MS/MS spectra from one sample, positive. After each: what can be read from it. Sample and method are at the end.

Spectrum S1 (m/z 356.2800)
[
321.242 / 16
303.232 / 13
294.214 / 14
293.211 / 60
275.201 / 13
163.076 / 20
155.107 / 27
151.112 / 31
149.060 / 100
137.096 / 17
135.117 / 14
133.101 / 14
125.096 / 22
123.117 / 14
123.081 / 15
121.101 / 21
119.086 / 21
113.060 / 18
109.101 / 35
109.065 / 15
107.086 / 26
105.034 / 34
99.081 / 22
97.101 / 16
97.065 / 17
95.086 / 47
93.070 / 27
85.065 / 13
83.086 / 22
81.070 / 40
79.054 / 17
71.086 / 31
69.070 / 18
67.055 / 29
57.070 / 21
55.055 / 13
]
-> Likely formula C20H34O4 ([M+NH4]+, ion C20H38NO4+). Estimated probability 0.86. RT = 3.8 min.
Peak assignments: m/z 321.242 C20H33O3+ loss of H2O + NH3; m/z 303.232 C20H31O2+ loss of 2 H2O + NH3; m/z 293.211 C18H29O3+ loss of C2H9NO; m/z 275.201 C18H27O2+ loss of C2H11NO2; m/z 163.076 C10H11O2+; m/z 155.107 C9H15O2+; m/z 151.112 C10H15O+; m/z 149.060 C9H9O2+; m/z 137.096 C9H13O+; m/z 135.117 C10H15+; m/z 133.101 C10H13+; m/z 125.096 C8H13O+; m/z 123.117 C9H15+; m/z 123.081 C8H11O+; m/z 121.101 C9H13+; m/z 119.086 C9H11+; m/z 113.060 C6H9O2+; m/z 109.101 C8H13+; m/z 109.065 C7H9O+; m/z 107.086 C8H11+; m/z 105.034 C7H5O+; m/z 99.081 C6H11O+; m/z 97.101 C7H13+; m/z 97.065 C6H9O+; m/z 95.086 C7H11+; m/z 93.070 C7H9+; m/z 85.065 C5H9O+; m/z 83.086 C6H11+; m/z 81.070 C6H9+; m/z 79.054 C6H7+; m/z 71.086 C5H11+; m/z 69.070 C5H9+; m/z 67.055 C5H7+; m/z 57.070 C4H9+; m/z 55.055 C4H7+

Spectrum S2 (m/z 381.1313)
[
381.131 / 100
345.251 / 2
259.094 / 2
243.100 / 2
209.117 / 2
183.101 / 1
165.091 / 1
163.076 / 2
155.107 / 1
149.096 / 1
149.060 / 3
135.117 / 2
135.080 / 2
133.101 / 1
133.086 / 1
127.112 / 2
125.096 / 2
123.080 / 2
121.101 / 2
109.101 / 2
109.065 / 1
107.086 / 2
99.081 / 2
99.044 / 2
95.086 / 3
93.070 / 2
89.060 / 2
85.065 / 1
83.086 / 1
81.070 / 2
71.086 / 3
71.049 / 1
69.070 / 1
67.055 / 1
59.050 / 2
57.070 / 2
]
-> Likely formula C20H22O6 ([M+Na]+, ion C20H22NaO6+). Estimated probability 0.77. RT = 3.8 min.
Peak assignments: m/z 381.131 precursor; m/z 259.094 C13H16NaO4+; m/z 243.100 C13H16NaO3+; m/z 209.117 C12H17O3+; m/z 183.101 C10H15O3+; m/z 165.091 C10H13O2+; m/z 163.076 C10H11O2+; m/z 155.107 C9H15O2+; m/z 149.096 C10H13O+; m/z 149.060 C9H9O2+; m/z 135.117 C10H15+; m/z 135.080 C9H11O+; m/z 133.101 C10H13+; m/z 133.086 C6H13O3+; m/z 127.112 C8H15O+; m/z 125.096 C8H13O+; m/z 123.080 C8H11O+; m/z 121.101 C9H13+; m/z 109.101 C8H13+; m/z 109.065 C7H9O+; m/z 107.086 C8H11+; m/z 99.081 C6H11O+; m/z 99.044 C5H7O2+; m/z 95.086 C7H11+; m/z 93.070 C7H9+; m/z 89.060 C4H9O2+; m/z 85.065 C5H9O+; m/z 83.086 C6H11+; m/z 81.070 C6H9+; m/z 71.086 C5H11+; m/z 71.049 C4H7O+; m/z 69.070 C5H9+; m/z 67.055 C5H7+; m/z 59.050 C3H7O+; m/z 57.070 C4H9+

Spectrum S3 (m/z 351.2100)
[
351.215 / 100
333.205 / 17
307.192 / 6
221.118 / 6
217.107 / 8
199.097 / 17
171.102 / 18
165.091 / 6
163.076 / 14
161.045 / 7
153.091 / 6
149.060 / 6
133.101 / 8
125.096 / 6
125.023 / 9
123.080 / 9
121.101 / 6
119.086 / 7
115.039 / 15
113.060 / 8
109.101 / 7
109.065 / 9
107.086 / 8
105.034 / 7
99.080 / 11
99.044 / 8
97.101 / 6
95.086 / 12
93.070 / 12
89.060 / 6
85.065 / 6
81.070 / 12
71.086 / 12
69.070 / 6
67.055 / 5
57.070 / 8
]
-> Small ions: 133.101 C10H13+, 121.101 C9H13+, 119.086 C9H11+, 115.039 C5H7O3+, 109.101 C8H13+, 107.086 C8H11+, 97.101 C7H13+, 95.086 C7H11+, 93.070 C7H9+, 89.060 C4H9O2+, 81.070 C6H9+, 71.086 C5H11+, 69.070 C5H9+, 67.055 C5H7+, 57.070 C4H9+. RT = 3.8 min

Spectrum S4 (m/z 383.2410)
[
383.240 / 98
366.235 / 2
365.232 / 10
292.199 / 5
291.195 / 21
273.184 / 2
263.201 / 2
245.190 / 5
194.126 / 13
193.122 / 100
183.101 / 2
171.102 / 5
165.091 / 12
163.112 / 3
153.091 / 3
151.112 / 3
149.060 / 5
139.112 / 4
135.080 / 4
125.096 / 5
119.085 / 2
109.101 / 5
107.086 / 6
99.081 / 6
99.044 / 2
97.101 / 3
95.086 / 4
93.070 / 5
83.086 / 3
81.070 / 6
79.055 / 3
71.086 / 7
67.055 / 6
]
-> Likely formula C21H34O6 ([M+H]+, ion C21H35O6+). Estimated probability 0.77. RT = 3.8 min.
Peak assignments: m/z 383.240 precursor; m/z 365.232 C21H33O5+ loss of H2O; m/z 291.195 C18H27O3+ loss of C3H8O3; m/z 245.190 C17H25O+; m/z 193.122 C12H17O2+; m/z 171.102 C9H15O3+; m/z 165.091 C10H13O2+; m/z 149.060 C9H9O2+; m/z 139.112 C9H15O+; m/z 125.096 C8H13O+; m/z 109.101 C8H13+; m/z 107.086 C8H11+; m/z 99.081 C6H11O+; m/z 93.070 C7H9+; m/z 81.070 C6H9+; m/z 71.086 C5H11+; m/z 67.055 C5H7+

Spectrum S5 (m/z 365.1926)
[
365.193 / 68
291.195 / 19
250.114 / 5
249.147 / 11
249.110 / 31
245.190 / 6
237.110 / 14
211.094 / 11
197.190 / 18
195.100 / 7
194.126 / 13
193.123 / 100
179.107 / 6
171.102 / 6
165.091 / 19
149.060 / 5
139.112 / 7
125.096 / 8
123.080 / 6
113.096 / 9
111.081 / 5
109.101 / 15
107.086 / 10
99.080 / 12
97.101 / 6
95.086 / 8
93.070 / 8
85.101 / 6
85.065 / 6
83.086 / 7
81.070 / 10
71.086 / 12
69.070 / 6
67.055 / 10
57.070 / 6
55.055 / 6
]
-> Small ions: 171.102 C9H15O3+, 109.101 C8H13+, 107.086 C8H11+, 97.101 C7H13+, 95.086 C7H11+, 93.070 C7H9+, 85.101 C6H13+, 83.086 C6H11+, 81.070 C6H9+, 71.086 C5H11+, 69.070 C5H9+, 67.055 C5H7+, 57.070 C4H9+, 55.055 C4H7+. RT = 3.8 min

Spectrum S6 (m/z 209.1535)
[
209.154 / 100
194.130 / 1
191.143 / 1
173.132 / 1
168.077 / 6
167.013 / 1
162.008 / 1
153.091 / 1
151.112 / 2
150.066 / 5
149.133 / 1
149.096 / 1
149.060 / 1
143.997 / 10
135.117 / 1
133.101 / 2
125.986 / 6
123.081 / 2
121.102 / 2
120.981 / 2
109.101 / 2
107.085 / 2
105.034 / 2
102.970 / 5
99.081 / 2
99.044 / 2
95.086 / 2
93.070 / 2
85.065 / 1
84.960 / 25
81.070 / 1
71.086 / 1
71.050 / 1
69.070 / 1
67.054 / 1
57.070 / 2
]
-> The ion is C13H21O2+. A better scan would help confirm this. RT = 3.8 min

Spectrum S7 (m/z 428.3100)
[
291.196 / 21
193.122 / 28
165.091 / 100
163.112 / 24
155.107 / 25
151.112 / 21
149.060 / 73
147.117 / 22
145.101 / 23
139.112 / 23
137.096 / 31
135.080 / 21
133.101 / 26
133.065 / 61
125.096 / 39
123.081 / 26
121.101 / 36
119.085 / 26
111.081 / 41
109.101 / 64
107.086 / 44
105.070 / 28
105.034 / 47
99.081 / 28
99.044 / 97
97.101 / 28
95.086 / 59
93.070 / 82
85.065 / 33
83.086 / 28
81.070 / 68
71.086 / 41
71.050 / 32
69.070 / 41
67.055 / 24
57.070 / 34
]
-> Small ions: 147.117 C11H15+, 145.101 C11H13+, 133.101 C10H13+, 121.101 C9H13+, 119.085 C9H11+, 109.101 C8H13+, 107.086 C8H11+, 105.070 C8H9+, 97.101 C7H13+, 95.086 C7H11+, 93.070 C7H9+, 83.086 C6H11+, 81.070 C6H9+, 71.086 C5H11+, 71.050 C4H7O+, 69.070 C5H9+, 67.055 C5H7+, 57.070 C4H9+. RT = 3.8 min

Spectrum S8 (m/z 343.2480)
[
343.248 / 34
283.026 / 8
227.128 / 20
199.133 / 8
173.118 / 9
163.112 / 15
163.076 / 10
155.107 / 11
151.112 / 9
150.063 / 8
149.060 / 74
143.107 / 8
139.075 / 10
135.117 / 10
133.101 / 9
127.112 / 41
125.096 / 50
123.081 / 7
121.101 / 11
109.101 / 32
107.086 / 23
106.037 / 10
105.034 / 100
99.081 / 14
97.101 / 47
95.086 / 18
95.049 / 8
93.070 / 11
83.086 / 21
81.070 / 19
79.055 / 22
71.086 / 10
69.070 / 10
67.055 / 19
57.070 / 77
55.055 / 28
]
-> Likely formula C19H34O5 ([M+H]+, ion C19H35O5+). A better scan would help confirm this. Estimated probability 0.70. RT = 3.8 min.
Peak assignments: m/z 343.248 precursor; m/z 227.128 C12H19O4+; m/z 199.133 C11H19O3+; m/z 173.118 C9H17O3+; m/z 163.112 C11H15O+; m/z 163.076 C10H11O2+; m/z 155.107 C9H15O2+; m/z 151.112 C10H15O+; m/z 149.060 C9H9O2+; m/z 143.107 C8H15O2+; m/z 139.075 C8H11O2+; m/z 135.117 C10H15+; m/z 133.101 C10H13+; m/z 127.112 C8H15O+; m/z 125.096 C8H13O+; m/z 123.081 C8H11O+; m/z 121.101 C9H13+; m/z 109.101 C8H13+; m/z 107.086 C8H11+; m/z 105.034 C7H5O+; m/z 99.081 C6H11O+; m/z 97.101 C7H13+; m/z 95.086 C7H11+; m/z 95.049 C6H7O+; m/z 93.070 C7H9+; m/z 83.086 C6H11+; m/z 81.070 C6H9+; m/z 79.055 C6H7+; m/z 71.086 C5H11+; m/z 69.070 C5H9+; m/z 67.055 C5H7+; m/z 57.070 C4H9+; m/z 55.055 C4H7+

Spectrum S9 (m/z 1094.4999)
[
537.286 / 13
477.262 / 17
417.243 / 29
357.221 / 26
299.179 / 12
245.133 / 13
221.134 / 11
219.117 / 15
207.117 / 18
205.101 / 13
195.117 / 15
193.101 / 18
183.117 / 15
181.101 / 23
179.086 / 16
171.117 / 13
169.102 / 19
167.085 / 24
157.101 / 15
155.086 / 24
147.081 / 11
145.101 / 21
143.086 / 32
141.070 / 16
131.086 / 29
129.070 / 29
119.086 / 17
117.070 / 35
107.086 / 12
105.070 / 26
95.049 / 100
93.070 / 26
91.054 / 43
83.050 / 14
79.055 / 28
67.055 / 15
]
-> Small ions: 171.117 C13H15+, 169.102 C13H13+, 157.101 C12H13+, 155.086 C12H11+, 145.101 C11H13+, 143.086 C11H11+, 141.070 C11H9+, 131.086 C10H11+, 129.070 C10H9+, 119.086 C9H11+, 117.070 C9H9+, 107.086 C8H11+, 105.070 C8H9+, 93.070 C7H9+, 91.054 C7H7+, 83.050 C5H7O+, 79.055 C6H7+, 67.055 C5H7+. RT = 3.8 min

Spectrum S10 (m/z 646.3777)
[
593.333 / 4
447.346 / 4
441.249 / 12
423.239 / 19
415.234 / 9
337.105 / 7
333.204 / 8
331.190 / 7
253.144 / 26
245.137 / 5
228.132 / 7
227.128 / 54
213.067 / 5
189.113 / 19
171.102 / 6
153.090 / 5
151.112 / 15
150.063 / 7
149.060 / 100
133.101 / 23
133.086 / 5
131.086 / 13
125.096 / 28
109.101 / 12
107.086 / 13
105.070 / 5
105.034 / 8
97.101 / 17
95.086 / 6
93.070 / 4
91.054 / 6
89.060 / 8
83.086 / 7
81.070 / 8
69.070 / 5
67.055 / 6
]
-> Likely formula C32H52O12 ([M+NH4]+, ion C32H56NO12+). Estimated probability 0.77. RT = 3.8 min.
Peak assignments: m/z 593.333 C32H49O10+ loss of 2 H2O + NH3; m/z 447.346 C28H47O4+; m/z 441.249 C23H37O8+; m/z 423.239 C23H35O7+; m/z 415.234 C21H35O8+; m/z 337.105 C20H17O5+; m/z 331.190 C20H27O4+; m/z 253.144 C14H21O4+; m/z 245.137 C12H21O5+; m/z 227.128 C12H19O4+; m/z 189.113 C9H17O4+; m/z 171.102 C9H15O3+; m/z 153.090 C9H13O2+; m/z 151.112 C10H15O+; m/z 149.060 C9H9O2+; m/z 133.101 C10H13+; m/z 133.086 C6H13O3+; m/z 131.086 C10H11+; m/z 125.096 C8H13O+; m/z 109.101 C8H13+; m/z 107.086 C8H11+; m/z 105.070 C8H9+; m/z 105.034 C7H5O+; m/z 97.101 C7H13+; m/z 95.086 C7H11+; m/z 93.070 C7H9+; m/z 91.054 C7H7+; m/z 89.060 C4H9O2+; m/z 83.086 C6H11+; m/z 81.070 C6H9+; m/z 69.070 C5H9+; m/z 67.055 C5H7+

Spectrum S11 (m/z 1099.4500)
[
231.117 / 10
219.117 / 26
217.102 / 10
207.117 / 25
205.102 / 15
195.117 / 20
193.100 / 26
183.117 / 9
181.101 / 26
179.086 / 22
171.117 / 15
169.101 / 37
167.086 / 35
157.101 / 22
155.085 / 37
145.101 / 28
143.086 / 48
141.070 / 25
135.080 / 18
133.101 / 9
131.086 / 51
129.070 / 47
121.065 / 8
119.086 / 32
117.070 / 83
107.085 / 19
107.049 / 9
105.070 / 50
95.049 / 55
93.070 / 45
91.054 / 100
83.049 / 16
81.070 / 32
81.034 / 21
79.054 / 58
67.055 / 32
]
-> Small ions: 171.117 C13H15+, 169.101 C13H13+, 157.101 C12H13+, 155.085 C12H11+, 145.101 C11H13+, 143.086 C11H11+, 141.070 C11H9+, 133.101 C10H13+, 131.086 C10H11+, 129.070 C10H9+, 119.086 C9H11+, 117.070 C9H9+, 107.085 C8H11+, 105.070 C8H9+, 93.070 C7H9+, 91.054 C7H7+, 81.070 C6H9+, 79.054 C6H7+, 67.055 C5H7+. RT = 3.8 min

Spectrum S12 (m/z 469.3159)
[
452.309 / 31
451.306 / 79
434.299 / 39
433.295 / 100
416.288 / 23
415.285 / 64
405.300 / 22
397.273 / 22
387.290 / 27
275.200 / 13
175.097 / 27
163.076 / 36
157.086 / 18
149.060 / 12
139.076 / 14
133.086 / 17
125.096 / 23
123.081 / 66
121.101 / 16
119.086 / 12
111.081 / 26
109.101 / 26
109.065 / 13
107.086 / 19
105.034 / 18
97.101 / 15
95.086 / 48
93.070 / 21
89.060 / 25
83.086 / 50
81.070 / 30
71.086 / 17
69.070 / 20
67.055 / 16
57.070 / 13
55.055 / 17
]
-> Ion formula probably C23H49O7S+. A better scan would help confirm this. Estimated probability 0.67. RT = 3.8 min.
Peak assignments: m/z 451.306 C23H47O6S+ loss of H2O; m/z 175.097 C8H15O4+; m/z 163.076 C10H11O2+; m/z 157.086 C8H13O3+; m/z 149.060 C9H9O2+; m/z 139.076 C8H11O2+; m/z 133.086 C6H13O3+; m/z 125.096 C8H13O+; m/z 123.081 C8H11O+; m/z 121.101 C9H13+; m/z 119.086 C9H11+; m/z 111.081 C7H11O+; m/z 109.101 C8H13+; m/z 109.065 C7H9O+; m/z 107.086 C8H11+; m/z 105.034 C7H5O+; m/z 97.101 C7H13+; m/z 95.086 C7H11+; m/z 93.070 C7H9+; m/z 89.060 C4H9O2+; m/z 83.086 C6H11+; m/z 81.070 C6H9+; m/z 71.086 C5H11+; m/z 69.070 C5H9+; m/z 67.055 C5H7+; m/z 57.070 C4H9+; m/z 55.055 C4H7+

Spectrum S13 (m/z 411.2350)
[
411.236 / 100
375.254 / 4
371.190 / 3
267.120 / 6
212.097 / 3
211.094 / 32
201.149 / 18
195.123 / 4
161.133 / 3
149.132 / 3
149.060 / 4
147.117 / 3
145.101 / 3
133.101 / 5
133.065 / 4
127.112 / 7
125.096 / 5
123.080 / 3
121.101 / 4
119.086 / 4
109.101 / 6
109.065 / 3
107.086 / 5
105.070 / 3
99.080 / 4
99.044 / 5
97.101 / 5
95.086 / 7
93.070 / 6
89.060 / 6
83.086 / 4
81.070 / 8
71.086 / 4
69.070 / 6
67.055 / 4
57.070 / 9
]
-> Ion formula probably C20H36NaO7+. RT = 3.8 min.
Peak assignments: m/z 411.236 precursor; m/z 267.120 C12H20NaO5+; m/z 211.094 C9H16NaO4+; m/z 201.149 C11H21O3+; m/z 195.123 C8H19O5+; m/z 161.133 C12H17+; m/z 149.132 C11H17+; m/z 149.060 C9H9O2+; m/z 147.117 C11H15+; m/z 145.101 C11H13+; m/z 133.101 C10H13+; m/z 133.065 C9H9O+; m/z 127.112 C8H15O+; m/z 125.096 C8H13O+; m/z 123.080 C8H11O+; m/z 121.101 C9H13+; m/z 119.086 C9H11+; m/z 109.101 C8H13+; m/z 109.065 C7H9O+; m/z 107.086 C8H11+; m/z 105.070 C8H9+; m/z 99.080 C6H11O+; m/z 99.044 C5H7O2+; m/z 97.101 C7H13+; m/z 95.086 C7H11+; m/z 93.070 C7H9+; m/z 89.060 C4H9O2+; m/z 83.086 C6H11+; m/z 81.070 C6H9+; m/z 71.086 C5H11+; m/z 69.070 C5H9+; m/z 67.055 C5H7+; m/z 57.070 C4H9+

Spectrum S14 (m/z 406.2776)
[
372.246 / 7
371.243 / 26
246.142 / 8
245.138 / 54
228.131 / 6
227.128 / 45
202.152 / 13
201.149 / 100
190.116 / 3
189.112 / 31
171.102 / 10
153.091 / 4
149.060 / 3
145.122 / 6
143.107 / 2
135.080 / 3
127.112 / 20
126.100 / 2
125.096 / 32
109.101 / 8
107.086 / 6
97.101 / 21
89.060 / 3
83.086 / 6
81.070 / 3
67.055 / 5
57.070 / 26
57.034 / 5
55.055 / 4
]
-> Ion formula probably C20H40NO7+. RT = 3.9 min.
Peak assignments: m/z 371.243 C20H35O6+ loss of H2O + NH3; m/z 245.138 C12H21O5+; m/z 201.149 C11H21O3+; m/z 189.112 C9H17O4+; m/z 171.102 C9H15O3+; m/z 145.122 C8H17O2+; m/z 127.112 C8H15O+; m/z 125.096 C8H13O+; m/z 109.101 C8H13+; m/z 107.086 C8H11+; m/z 97.101 C7H13+; m/z 83.086 C6H11+; m/z 67.055 C5H7+; m/z 57.070 C4H9+; m/z 57.034 C3H5O+

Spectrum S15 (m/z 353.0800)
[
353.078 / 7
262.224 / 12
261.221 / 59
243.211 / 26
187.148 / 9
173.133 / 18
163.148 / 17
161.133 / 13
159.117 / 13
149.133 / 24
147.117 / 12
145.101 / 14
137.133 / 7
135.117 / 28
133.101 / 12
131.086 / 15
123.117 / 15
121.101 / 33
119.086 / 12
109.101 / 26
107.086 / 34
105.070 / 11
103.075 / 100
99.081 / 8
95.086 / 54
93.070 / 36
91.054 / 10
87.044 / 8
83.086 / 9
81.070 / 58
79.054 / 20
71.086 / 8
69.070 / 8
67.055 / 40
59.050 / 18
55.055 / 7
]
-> Small ions: 173.133 C13H17+, 161.133 C12H17+, 159.117 C12H15+, 149.133 C11H17+, 147.117 C11H15+, 145.101 C11H13+, 137.133 C10H17+, 135.117 C10H15+, 133.101 C10H13+, 131.086 C10H11+, 123.117 C9H15+, 121.101 C9H13+, 119.086 C9H11+, 109.101 C8H13+, 107.086 C8H11+, 105.070 C8H9+, 95.086 C7H11+, 93.070 C7H9+, 91.054 C7H7+, 87.044 C4H7O2+, 83.086 C6H11+, 81.070 C6H9+, 79.054 C6H7+, 71.086 C5H11+, 69.070 C5H9+, 67.055 C5H7+, 59.050 C3H7O+, 55.055 C4H7+. RT = 3.9 min

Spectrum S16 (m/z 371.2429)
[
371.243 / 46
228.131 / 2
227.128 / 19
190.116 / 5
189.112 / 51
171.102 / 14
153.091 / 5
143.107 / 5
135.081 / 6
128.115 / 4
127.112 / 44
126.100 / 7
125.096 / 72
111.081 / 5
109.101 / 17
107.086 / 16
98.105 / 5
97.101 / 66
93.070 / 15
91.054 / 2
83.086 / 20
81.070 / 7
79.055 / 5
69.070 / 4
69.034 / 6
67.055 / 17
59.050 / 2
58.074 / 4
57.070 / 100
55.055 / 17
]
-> Ion formula probably C20H35O6+. Estimated probability 0.88. RT = 3.9 min.
Peak assignments: m/z 371.243 precursor; m/z 227.128 C12H19O4+; m/z 189.112 C9H17O4+; m/z 171.102 C9H15O3+; m/z 153.091 C9H13O2+; m/z 143.107 C8H15O2+; m/z 135.081 C9H11O+; m/z 127.112 C8H15O+; m/z 125.096 C8H13O+; m/z 111.081 C7H11O+; m/z 109.101 C8H13+; m/z 107.086 C8H11+; m/z 97.101 C7H13+; m/z 93.070 C7H9+; m/z 83.086 C6H11+; m/z 81.070 C6H9+; m/z 79.055 C6H7+; m/z 69.034 C4H5O+; m/z 67.055 C5H7+; m/z 57.070 C4H9+; m/z 55.055 C4H7+

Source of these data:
Species: Homo sapiens
MS platform: Q Exactive
Time: day 6
Material: feces
Method: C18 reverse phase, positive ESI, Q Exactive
Extract: ethanol-water (9:1)
Keywords: SEED, untargeted metabolomics, fecal
Repository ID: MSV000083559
